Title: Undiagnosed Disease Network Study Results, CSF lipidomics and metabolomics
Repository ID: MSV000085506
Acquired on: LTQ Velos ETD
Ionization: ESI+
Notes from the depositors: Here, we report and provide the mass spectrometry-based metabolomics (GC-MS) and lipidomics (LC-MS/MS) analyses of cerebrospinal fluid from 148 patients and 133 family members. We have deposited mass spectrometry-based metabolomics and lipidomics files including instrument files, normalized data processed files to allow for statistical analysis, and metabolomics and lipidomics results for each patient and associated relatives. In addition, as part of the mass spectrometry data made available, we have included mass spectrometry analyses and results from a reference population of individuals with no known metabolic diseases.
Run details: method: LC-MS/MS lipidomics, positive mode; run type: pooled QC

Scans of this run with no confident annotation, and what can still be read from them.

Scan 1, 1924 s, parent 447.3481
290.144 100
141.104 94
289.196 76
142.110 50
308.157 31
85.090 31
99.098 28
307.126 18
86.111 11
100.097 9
Ion formula probably C28H47O4+. A better scan would help confirm this. Some main peaks are unassigned, so the spectrum may be mixed.

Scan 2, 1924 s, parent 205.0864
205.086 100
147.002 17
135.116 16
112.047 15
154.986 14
Ion formula probably C12H13O3+.

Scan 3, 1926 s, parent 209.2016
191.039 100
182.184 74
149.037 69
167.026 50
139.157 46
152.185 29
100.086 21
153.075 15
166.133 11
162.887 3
Ion formula probably C13H25N2+. A better scan would help confirm this. Some main peaks are unassigned, so the spectrum may be mixed.
